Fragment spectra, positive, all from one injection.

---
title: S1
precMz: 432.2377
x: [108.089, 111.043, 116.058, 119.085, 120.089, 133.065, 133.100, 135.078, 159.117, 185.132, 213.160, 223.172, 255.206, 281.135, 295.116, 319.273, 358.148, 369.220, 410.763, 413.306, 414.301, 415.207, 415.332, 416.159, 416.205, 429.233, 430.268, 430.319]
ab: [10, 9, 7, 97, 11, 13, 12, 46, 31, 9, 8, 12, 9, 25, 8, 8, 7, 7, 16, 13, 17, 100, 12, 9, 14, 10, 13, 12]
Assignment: Tentative composition C25H30N5O2+. Retention time: 6.4 min.

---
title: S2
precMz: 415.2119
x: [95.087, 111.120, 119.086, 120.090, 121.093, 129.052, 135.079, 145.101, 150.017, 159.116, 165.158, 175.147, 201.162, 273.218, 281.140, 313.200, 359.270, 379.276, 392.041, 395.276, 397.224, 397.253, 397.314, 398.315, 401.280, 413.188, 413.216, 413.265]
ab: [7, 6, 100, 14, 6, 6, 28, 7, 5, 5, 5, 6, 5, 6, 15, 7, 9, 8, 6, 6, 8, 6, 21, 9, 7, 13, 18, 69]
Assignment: The ion is C24H31O6+. A better scan would help confirm this. Retention time: 6.4 min.

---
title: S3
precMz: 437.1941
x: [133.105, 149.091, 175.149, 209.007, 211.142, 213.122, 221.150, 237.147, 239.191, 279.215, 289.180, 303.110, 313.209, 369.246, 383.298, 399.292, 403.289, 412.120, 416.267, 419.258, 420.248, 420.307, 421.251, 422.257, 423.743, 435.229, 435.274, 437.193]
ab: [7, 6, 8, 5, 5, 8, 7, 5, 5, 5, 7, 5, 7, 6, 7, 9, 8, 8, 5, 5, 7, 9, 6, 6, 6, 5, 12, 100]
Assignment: Tentative composition C24H30NaO6+. A better scan would help confirm this. Retention time: 6.4 min.

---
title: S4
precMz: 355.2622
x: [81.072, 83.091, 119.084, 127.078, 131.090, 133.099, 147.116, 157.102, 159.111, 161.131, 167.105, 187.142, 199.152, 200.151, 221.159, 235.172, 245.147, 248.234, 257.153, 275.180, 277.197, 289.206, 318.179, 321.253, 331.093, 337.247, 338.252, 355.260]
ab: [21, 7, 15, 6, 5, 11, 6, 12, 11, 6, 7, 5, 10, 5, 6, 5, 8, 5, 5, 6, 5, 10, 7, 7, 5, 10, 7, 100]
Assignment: Tentative composition C24H35O2+. Retention time: 6.4 min.

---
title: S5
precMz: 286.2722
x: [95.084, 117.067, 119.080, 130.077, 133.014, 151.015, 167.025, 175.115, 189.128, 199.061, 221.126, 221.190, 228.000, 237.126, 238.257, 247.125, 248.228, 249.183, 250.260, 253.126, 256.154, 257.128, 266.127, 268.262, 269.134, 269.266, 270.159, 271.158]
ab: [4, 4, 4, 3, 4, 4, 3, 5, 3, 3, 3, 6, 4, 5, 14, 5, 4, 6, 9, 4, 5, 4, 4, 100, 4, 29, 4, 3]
annotation: [null, null, null, null, null, null, null, null, null, null, null, null, null, null, null, null, null, null, null, null, null, null, null, "C17H34NO+ (loss of H2O)", null, null, null, null]
Assignment: C17H36NO2+; most likely C17H35NO2 as [M+H]+. No structure assigned. A better scan would help confirm this. Retention time: 6.4 min.

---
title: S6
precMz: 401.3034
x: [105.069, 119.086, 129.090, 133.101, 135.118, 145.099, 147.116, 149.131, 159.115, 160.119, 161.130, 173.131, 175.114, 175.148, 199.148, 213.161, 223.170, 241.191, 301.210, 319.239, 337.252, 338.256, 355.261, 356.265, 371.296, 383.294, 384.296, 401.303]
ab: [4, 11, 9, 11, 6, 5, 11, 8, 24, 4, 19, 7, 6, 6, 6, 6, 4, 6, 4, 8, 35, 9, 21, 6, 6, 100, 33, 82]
annotation: ["C8H9+", "C9H11+", "C7H13O2+", "C10H13+", null, "C11H13+", "C11H15+", "C11H17+", "C12H15+", null, "C12H17+", "C13H17+", null, "C13H19+", "C15H19+", "C16H21+ (loss of C10H20O3)", "C14H23O2+ (loss of C12H18O)", null, null, "C24H31+ (loss of C2H10O3)", "C24H33O+ (loss of C2H8O2)", null, "C24H35O2+ (loss of C2H6O)", null, null, "C26H39O2+ (loss of H2O)", null, "precursor"]
Assignment: [M+H-2H2O]+ of C26H44O5; a weak lead is CCOC(=O)CCC(C)C1CCC2C3C(O)C(O)C4CC(O)CCC4(C)C3CCC12C or something close to it. Class: Steroids and steroid derivatives. Retention time: 6.5 min.
Possible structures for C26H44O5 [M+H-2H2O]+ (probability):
- CCOC(=O)CCC(C)C1CCC2C3C(O)C(O)C4CC(O)CCC4(C)C3CCC12C: 0.40
- not listed: 0.60

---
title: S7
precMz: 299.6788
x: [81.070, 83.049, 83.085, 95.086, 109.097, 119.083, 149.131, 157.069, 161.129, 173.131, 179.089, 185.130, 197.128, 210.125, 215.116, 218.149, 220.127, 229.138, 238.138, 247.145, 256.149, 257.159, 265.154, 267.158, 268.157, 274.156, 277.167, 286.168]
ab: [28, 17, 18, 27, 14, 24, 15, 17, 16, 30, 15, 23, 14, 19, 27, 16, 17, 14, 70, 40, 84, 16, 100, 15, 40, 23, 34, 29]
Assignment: Low-mass fragments fit 95.086 C7H11+, 83.085 C6H11+, 81.070 C6H9+. Retention time: 6.5 min.

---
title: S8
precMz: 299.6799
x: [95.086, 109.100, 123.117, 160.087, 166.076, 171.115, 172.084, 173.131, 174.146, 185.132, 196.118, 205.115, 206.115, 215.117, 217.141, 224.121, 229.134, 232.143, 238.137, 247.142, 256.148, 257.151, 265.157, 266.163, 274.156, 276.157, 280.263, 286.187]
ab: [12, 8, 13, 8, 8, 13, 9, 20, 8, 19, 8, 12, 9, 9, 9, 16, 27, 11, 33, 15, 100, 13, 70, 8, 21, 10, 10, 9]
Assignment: Low-mass fragments fit 95.086 C7H11+. Retention time: 6.5 min.

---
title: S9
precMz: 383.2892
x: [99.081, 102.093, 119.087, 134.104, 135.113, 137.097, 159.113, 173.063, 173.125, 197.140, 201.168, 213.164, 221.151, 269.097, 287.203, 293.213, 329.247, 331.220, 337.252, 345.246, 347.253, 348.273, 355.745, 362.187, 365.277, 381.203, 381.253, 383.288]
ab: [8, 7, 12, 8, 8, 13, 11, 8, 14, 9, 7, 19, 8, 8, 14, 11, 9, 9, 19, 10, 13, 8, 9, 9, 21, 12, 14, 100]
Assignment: Tentative composition C21H39N2O4+. Retention time: 6.5 min.

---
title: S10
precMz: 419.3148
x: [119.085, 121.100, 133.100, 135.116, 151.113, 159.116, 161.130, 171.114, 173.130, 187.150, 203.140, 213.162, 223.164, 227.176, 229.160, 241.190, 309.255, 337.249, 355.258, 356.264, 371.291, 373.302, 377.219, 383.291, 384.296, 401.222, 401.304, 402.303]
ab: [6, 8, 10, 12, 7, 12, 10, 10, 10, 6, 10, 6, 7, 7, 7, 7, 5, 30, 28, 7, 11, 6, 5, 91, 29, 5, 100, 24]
annotation: ["C9H11+", "C9H13+", "C10H13+", "C10H15+", null, "C12H15+", null, null, null, null, null, "C16H21+", null, null, null, null, "C23H33+ (loss of C3H10O4)", "C24H33O+ (loss of C2H10O3)", null, null, "C25H39O2+ (loss of CH4O2)", null, null, "C26H39O2+ (loss of 2 H2O)", null, null, "C26H41O3+ (loss of H2O)", null]
Assignment: The ion is C26H43O4+. A better scan would help confirm this. Retention time: 6.5 min.
Possible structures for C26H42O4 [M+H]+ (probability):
- CCC1C(=O)C2C3CCC(C(C)CCC(=O)O)C3(C)CCC2C2(C)CCC(O)CC12: 0.17
- CC=C1C(O)C2C(CCC3(C)C(C(C)CCC(=O)O)CCC23)C2(C)CCC(O)CC12: 0.06
- CC(=O)C1CC(O)CC2CCC3C4CCC(C(C)CCC(=O)O)C4(C)CCC3C21C: 0.05
- not listed: 0.72

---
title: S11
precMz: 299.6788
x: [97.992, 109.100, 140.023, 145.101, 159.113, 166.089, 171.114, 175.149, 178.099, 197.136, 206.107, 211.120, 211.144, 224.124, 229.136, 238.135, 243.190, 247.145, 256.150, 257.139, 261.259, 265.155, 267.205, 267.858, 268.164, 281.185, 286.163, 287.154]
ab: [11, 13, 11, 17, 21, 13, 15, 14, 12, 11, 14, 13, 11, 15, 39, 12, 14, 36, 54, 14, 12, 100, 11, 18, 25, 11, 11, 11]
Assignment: Unknown. Retention time: 6.5 min.

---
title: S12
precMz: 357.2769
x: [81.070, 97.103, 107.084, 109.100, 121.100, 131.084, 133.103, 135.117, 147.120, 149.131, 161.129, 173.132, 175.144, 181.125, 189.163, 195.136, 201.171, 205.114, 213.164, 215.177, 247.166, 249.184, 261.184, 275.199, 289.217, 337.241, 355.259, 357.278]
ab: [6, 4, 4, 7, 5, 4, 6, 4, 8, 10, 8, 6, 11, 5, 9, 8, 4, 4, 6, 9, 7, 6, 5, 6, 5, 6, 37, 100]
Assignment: The ion is C24H37O2+. Retention time: 6.5 min.

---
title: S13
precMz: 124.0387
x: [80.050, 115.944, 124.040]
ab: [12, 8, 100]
annotation: ["C5H6N+ (loss of CO2)", null, "precursor"]
Assignment: Likely nicotinic acid, O=C(O)c1cccnc1 (C6H5NO2, [M+H]+). A better scan would help confirm this. Retention time: 6.5 min.
Possible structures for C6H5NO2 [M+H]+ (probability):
- nicotinic acid, O=C(O)c1cccnc1: 0.72
- Isonicotinic acid, O=C(O)c1ccncc1: 0.06
- not listed: 0.22

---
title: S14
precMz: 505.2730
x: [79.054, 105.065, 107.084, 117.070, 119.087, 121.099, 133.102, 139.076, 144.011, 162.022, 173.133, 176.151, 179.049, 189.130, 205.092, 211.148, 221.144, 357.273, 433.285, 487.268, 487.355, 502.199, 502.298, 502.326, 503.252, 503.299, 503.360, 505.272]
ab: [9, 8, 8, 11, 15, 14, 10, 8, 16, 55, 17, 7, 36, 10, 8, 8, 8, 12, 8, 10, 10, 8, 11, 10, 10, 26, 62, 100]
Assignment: Low-mass fragments fit 173.133 C13H17+, 117.070 C9H9+, 79.054 C6H7+. Retention time: 6.5 min.

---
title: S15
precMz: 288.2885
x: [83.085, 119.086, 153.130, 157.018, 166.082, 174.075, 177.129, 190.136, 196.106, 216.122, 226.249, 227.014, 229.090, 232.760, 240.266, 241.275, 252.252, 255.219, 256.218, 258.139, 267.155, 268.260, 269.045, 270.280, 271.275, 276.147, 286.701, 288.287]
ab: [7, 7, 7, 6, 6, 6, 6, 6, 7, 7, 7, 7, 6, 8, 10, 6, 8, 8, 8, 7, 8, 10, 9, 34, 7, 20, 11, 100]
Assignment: The ion is C17H38NO2+. Retention time: 6.5 min.

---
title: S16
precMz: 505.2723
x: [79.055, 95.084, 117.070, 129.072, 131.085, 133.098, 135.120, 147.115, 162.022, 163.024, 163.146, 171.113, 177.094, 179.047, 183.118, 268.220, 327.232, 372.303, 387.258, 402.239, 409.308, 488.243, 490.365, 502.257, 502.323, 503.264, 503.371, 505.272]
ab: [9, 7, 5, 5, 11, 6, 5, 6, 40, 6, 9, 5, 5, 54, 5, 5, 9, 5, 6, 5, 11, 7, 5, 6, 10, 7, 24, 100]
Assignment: Mass differences fit NH3 to 488.243. Low-mass fragments fit 131.085 C10H11+, 117.070 C9H9+, 95.084 C7H11+, 79.055 C6H7+. Retention time: 6.6 min.

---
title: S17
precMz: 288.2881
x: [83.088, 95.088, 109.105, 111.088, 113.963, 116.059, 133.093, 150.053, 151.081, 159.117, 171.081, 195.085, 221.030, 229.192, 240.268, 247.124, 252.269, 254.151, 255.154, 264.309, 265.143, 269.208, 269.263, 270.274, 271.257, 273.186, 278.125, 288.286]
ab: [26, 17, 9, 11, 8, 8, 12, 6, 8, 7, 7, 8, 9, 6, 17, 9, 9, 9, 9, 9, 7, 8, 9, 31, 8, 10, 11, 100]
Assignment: Tentative composition C17H38NO2+. Retention time: 6.6 min.

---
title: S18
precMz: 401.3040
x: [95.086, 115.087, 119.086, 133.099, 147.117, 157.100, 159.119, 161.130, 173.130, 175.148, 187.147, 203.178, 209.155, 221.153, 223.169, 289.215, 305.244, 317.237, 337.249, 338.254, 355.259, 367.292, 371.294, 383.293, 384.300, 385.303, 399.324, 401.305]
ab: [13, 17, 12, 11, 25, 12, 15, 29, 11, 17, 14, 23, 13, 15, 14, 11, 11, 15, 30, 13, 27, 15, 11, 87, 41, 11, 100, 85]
annotation: ["C7H11+", null, "C9H11+", "C10H13+", "C11H15+", "C12H13+", null, null, null, "C13H19+", "C14H19+", "C15H23+ (loss of C11H18O3)", null, "C14H21O2+ (loss of C12H20O)", "C14H23O2+ (loss of C12H18O)", "C19H29O2+ (loss of C7H12O)", null, null, "C24H33O+ (loss of C2H8O2)", null, "C24H35O2+ (loss of C2H6O)", null, "C25H39O2+ (loss of CH2O)", "C26H39O2+ (loss of H2O)", "C26H40O2+•", null, null, "precursor"]
Assignment: The ion is C26H41O3+. Class: Steroids and steroid derivatives. Retention time: 6.6 min.
Possible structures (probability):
- CC=C1C(O)C2C(CCC3(C)C(C(C)CCC(=O)O)CCC23)C2(C)CCC(O)CC12 as [M+H-H2O]+: 0.14
- COC(=O)C=CCC(C)C1CCC2C3CC=C4CC(O)CCC4(C)C3CCC12C as [M+H]+: 0.11
- CC(=CCCCC(=O)O)C1CCC2C3CC=C4CC(O)CCC4(C)C3CCC12C as [M+H]+: 0.03
- not listed: 0.72

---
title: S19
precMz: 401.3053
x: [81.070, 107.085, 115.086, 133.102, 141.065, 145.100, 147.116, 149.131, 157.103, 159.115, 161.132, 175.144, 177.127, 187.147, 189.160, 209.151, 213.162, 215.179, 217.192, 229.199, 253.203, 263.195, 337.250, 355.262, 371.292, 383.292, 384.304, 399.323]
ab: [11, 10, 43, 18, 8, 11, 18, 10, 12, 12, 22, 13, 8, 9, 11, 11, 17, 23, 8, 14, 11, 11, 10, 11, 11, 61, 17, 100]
annotation: ["C6H9+", "C8H11+", null, "C10H13+", null, "C11H13+", "C11H15+", "C11H17+", null, "C12H15+", "C12H17+", null, "C12H17O+", "C14H19+", null, "C13H21O2+ (loss of C13H20O)", "C16H21+ (loss of C10H20O3)", "C16H23+ (loss of C10H18O3)", null, null, null, null, "C24H33O+ (loss of C2H8O2)", "C24H35O2+ (loss of C2H6O)", "C25H39O2+ (loss of CH2O)", "C26H39O2+ (loss of H2O)", null, null]
Assignment: Tentative composition C26H41O3+. Retention time: 6.6 min.

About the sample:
Organism: Mus musculus
Instrument: maXis
Study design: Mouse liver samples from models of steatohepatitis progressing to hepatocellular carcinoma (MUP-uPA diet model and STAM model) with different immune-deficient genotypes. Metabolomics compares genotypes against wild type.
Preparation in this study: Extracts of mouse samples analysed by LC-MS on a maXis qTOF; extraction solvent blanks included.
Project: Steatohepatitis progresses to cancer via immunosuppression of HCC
Keywords: HCC, NAFLD, NASH
